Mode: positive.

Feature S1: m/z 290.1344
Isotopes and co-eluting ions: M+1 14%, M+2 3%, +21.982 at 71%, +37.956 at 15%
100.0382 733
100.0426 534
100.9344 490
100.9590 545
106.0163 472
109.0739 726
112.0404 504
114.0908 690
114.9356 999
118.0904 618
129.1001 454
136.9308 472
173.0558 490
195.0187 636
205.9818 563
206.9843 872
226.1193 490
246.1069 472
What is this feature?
Mass differences fit CH2O2 + H2O to 226.1193. Fragments with one fitting formula: 112.0404 C5H6NO2+. Eluted at 1.1 min. Collision energy 15.

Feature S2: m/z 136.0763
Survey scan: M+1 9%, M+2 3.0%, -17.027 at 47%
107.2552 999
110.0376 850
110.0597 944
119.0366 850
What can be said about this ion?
Best ion formula, uncertain: C8H10NO+. Some main peaks are unassigned, so the spectrum may be mixed. Eluted at 1.2 min. Collision energy 15.

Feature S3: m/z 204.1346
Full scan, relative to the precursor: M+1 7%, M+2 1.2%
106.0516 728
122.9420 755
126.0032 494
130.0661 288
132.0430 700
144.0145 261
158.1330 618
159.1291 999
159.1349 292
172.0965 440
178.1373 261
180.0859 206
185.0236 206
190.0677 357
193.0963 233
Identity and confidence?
Best ion formula, uncertain: C8H18N3O3+. The call may need more than this one scan. Some main peaks are unassigned, so the spectrum may be mixed. Eluted at 1.2 min. Collision energy 15.

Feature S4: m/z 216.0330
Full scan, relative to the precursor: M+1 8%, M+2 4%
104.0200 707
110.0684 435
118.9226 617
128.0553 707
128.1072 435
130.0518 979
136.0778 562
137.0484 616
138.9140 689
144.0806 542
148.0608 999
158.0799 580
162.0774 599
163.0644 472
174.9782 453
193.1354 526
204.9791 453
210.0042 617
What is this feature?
Best ion formula, uncertain: C8H10NO4S+. May be an in-source fragment. Some main peaks are unassigned, so the spectrum may be mixed. Eluted at 1.2 min. Collision energy 15.

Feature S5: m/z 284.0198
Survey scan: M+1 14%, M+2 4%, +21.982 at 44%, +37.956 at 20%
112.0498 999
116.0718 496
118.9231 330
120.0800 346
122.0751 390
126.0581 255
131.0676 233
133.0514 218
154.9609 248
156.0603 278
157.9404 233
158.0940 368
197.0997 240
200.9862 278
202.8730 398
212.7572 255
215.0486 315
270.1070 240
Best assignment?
Composition C9H11NNaO6S+; not identified further. This ion alone may not settle the call. Some main peaks are unassigned, so the spectrum may be mixed. Eluted at 1.2 min. Collision energy 15.

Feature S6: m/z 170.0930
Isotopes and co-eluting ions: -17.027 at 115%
100.0764 999 C5H10NO+
100.9326 54
101.0811 142
110.0691 73
110.0780 53
111.0425 66
111.0580 54
115.0541 98
123.0933 164
124.0841 196
125.0720 152 C6H9N2O+
136.9333 62
141.0154 47
141.0363 54
156.0673 47
170.0924 76 C7H12N3O2+ (precursor)
Which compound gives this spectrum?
Likely formula C7H11N3O2 ([M+H]+, ion C7H12N3O2+). This scan alone may not settle the call. Eluted at 1.3 min. Collision energy 15.

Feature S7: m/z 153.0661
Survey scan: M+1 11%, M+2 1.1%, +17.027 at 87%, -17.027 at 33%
108.0441 390 C6H6NO+
109.0486 76
110.0593 61 C6H8NO+
110.0719 144
120.0460 63
125.0994 38
126.0562 53 C6H8NO2+
136.0395 999 C7H6NO2+
138.0601 81
139.0047 114
153.0664 752 C7H9N2O2+ (precursor)
Identity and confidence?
Likely N1-Methyl-2-pyridone-5-carboxamide, Cn1cc(C(N)=O)ccc1=O (C7H8N2O2, [M+H]+). Likely class: Pyridines and derivatives. Eluted at 1.3 min. Collision energy 15.
Possible structures for C7H8N2O2 [M+H]+ (probability): N1-Methyl-2-pyridone-5-carboxamide, Cn1cc(C(N)=O)ccc1=O (81%) | other (19%)

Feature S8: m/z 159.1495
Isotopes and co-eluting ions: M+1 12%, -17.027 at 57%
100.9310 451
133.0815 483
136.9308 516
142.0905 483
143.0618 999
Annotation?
Best ion formula, uncertain: C8H19N2O+. Some main peaks are unassigned, so the spectrum may be mixed. Eluted at 1.3 min. Collision energy 15.

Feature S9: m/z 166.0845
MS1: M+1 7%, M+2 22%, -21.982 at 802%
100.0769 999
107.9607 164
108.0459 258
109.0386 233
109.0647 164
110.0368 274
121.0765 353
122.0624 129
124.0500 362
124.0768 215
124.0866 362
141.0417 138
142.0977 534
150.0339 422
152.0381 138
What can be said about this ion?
Best ion formula, uncertain: C9H12NO2+. This scan alone may not settle the call. Some main peaks are unassigned, so the spectrum may be mixed. Eluted at 1.3 min. Collision energy 15.

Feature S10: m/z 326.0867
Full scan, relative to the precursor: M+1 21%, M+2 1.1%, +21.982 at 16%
104.0492 38
106.0380 27
122.0602 128 C7H8NO+
132.0451 65 C8H6NO+
133.0296 29
133.9837 24
134.0343 22
136.0621 244
150.0554 999 C8H8NO2+
151.0584 62
Identity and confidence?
Likely formula C14H15NO8 ([M+H]+, ion C14H16NO8+). Eluted at 1.4 min. Collision energy 15.

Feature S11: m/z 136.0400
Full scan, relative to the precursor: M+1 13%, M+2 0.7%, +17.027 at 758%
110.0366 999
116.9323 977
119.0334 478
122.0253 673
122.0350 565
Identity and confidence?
Best ion formula, uncertain: C7H6NO2+. Eluted at 1.4 min. Collision energy 15.

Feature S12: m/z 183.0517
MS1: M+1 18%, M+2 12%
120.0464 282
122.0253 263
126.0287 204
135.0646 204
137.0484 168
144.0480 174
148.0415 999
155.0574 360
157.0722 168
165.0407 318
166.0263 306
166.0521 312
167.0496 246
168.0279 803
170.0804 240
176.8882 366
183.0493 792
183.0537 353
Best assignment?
Best ion formula, uncertain: C6H7N4O3+. Some main peaks are unassigned, so the spectrum may be mixed. Eluted at 1.4 min. Collision energy 15.

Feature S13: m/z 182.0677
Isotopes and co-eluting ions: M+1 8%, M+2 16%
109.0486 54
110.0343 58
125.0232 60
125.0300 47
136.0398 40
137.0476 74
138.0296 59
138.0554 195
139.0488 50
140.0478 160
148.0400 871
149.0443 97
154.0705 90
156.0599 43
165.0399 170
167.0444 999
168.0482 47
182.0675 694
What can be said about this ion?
Composition C6H8N5O2+; not identified further. This scan alone may not settle the call. Eluted at 1.5 min. Collision energy 15.

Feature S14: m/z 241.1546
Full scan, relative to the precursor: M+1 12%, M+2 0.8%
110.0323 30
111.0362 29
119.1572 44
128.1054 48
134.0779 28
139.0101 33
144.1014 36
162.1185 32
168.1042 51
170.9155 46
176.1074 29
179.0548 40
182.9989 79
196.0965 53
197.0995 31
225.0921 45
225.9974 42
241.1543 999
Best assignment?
Best ion formula, uncertain: C12H21N2O3+. This scan alone may not settle the call. Eluted at 1.5 min. Collision energy 15.

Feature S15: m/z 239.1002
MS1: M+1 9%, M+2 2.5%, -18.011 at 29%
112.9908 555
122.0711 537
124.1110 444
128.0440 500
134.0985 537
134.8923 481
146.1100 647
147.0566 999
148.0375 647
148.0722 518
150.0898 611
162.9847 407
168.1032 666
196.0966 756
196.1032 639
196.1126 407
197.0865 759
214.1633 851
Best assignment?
Best ion formula, uncertain: C11H15N2O4+. This ion alone may not settle the call. Some main peaks are unassigned, so the spectrum may be mixed. Eluted at 1.6 min. Collision energy 15.

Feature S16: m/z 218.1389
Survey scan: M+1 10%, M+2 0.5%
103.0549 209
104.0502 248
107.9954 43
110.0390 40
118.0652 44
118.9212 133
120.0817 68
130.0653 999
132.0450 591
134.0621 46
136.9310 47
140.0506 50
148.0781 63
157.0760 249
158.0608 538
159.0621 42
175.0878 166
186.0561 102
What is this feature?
Unassigned. Eluted at 1.6 min. Collision energy 15.

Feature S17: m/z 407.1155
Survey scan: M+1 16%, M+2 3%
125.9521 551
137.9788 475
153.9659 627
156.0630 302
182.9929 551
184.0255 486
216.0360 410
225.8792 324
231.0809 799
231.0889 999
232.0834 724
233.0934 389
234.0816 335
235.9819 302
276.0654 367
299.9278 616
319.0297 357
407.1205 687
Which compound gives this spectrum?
Best ion formula, uncertain: C14H24NaO12+. This scan alone may not settle the call. Some main peaks are unassigned, so the spectrum may be mixed. Eluted at 1.6 min. Collision energy 15.

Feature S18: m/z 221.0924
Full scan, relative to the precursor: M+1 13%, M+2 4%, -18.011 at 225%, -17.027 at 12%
118.9212 229
130.0641 999 C9H8N+
131.0516 161
131.0689 203
132.0449 343 C8H6NO+
136.1013 90
143.0355 226
153.9112 158
157.0755 222 C10H9N2+
158.0613 641 C10H8NO+
158.1445 151
159.0633 216
162.0533 103
175.0831 89
175.0870 93 C10H11N2O+
183.0506 136
183.0570 91
206.8448 90
Identity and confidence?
Best ion formula, uncertain: C11H13N2O3+. Eluted at 1.6 min. Collision energy 15.

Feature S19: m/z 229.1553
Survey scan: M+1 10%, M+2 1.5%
111.0087 82 C5H3O3+
114.0916 63 C6H12NO+
117.9002 85
122.0590 63 C7H8NO+
124.0801 70
127.0863 57 C6H11N2O+
130.0882 56
138.8685 74
142.0870 638 C7H12NO2+
143.0905 115
150.9689 57
158.0706 61
168.0871 67
170.0621 76
183.0514 56
186.0172 56
210.1494 69
229.1568 999 C11H21N2O3+ (precursor)
What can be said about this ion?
[M]+ of C11H21N2O3; best candidate, uncertain: Tmap, CC(C(=O)N1CCCC1C(=O)[O-])[N+](C)(C)C. This scan alone may not settle the call. Eluted at 1.7 min. Collision energy 15.
Possible structures for C11H20N2O3 [M]+ (probability): Tmap, CC(C(=O)N1CCCC1C(=O)[O-])[N+](C)(C)C (63%) | other (37%)

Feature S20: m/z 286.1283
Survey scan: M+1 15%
101.0639 158
109.0289 209 C6H5O2+
110.0956 176 C7H12N+
111.0429 191 C6H7O2+
118.0848 131
121.1036 158
123.0459 116
125.0234 999 C6H5O3+
127.0888 131
132.0718 146
136.0148 257
152.1086 200 C9H14NO+
152.9618 149
153.0435 381
170.0039 122
209.0453 296 C10H9O5+
229.0787 125
259.1246 116
Best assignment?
Best ion formula, uncertain: C13H20NO6+. Eluted at 1.7 min. Collision energy 15.

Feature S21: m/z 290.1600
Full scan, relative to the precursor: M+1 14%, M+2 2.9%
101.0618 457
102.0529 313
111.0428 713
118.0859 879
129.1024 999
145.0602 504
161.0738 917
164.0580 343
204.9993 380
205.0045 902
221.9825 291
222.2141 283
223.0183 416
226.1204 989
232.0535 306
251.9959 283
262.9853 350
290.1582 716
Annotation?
Best ion formula, uncertain: C13H24NO6+. This scan alone may not settle the call. Some main peaks are unassigned, so the spectrum may be mixed. Eluted at 1.7 min. Collision energy 15.

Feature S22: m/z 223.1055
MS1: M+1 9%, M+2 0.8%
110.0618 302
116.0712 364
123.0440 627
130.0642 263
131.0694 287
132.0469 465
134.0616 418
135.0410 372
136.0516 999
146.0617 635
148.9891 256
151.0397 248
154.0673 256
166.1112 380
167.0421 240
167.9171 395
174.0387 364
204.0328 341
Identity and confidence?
Mass differences fit C4H8 to 167.0421. Fragments with one fitting formula: 116.0712 C5H10NO2+. Eluted at 1.8 min. Collision energy 15.

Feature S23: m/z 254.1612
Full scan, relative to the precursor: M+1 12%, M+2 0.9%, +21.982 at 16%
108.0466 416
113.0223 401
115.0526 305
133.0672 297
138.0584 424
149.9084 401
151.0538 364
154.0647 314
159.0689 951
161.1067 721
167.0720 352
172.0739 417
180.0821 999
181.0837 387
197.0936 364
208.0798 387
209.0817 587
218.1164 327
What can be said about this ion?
Composition C11H20N5O2+; not identified further. This scan alone may not settle the call. Some main peaks are unassigned, so the spectrum may be mixed. Eluted at 1.8 min. Collision energy 15.

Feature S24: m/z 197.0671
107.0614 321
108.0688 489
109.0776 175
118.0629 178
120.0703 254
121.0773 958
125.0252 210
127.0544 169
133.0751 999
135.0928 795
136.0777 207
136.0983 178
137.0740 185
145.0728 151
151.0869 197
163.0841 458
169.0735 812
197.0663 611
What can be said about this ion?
Best ion formula, uncertain: C7H9N4O3+. This scan alone may not settle the call. Some main peaks are unassigned, so the spectrum may be mixed. Eluted at 1.8 min. Collision energy 15.

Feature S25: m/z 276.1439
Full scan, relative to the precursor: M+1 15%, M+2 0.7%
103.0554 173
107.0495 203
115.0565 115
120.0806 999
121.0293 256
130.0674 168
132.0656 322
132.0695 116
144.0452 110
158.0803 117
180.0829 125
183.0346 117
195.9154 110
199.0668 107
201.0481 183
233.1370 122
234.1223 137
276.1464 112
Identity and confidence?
Mass differences fit HNCO to 233.1370. Tentative formulas, best first: C12H22NO6+, score 0.55. The first would be C12H21NO6 as [M+H]+. If C12H22NO6+: main product ions: 233.1370 C11H21O5+, 158.0803 C7H12NO3+, 144.0452 C9H6NO+, 132.0656 C5H10NO3+, 121.0293 C7H5O2+, 120.0806 C8H10N+, 107.0495 C7H7O+, 103.0554 C8H7+. Eluted at 1.8 min. Collision energy 15.

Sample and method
Mass spectrometer: Waters SYNAPT G2-S
